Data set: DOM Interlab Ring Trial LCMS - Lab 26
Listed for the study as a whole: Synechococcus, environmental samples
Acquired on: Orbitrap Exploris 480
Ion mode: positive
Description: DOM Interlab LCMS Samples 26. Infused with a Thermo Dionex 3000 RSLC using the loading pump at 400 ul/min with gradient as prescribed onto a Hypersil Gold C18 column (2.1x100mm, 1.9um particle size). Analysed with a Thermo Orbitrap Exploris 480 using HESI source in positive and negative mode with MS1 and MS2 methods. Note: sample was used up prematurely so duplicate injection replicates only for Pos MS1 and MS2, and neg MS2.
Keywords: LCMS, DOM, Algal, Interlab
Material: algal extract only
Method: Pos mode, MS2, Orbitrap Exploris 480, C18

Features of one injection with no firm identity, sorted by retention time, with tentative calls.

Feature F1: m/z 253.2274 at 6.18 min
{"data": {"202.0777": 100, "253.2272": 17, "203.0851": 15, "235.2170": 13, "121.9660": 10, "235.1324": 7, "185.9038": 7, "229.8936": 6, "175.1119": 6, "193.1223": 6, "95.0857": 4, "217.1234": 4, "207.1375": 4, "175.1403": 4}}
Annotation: Ion formula probably C15H29N2O+. This spectrum alone may not be enough to confirm it. Much of the strong signal is not assigned to this ion.

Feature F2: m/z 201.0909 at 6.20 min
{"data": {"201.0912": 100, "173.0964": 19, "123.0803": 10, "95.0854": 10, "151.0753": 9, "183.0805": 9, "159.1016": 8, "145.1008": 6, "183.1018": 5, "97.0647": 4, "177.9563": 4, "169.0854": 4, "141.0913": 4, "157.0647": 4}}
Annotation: The ion is C13H13O2+.

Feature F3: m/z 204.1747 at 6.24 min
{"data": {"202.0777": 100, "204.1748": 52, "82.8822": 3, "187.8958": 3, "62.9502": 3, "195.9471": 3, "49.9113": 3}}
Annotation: Ion formula probably C14H22N+.
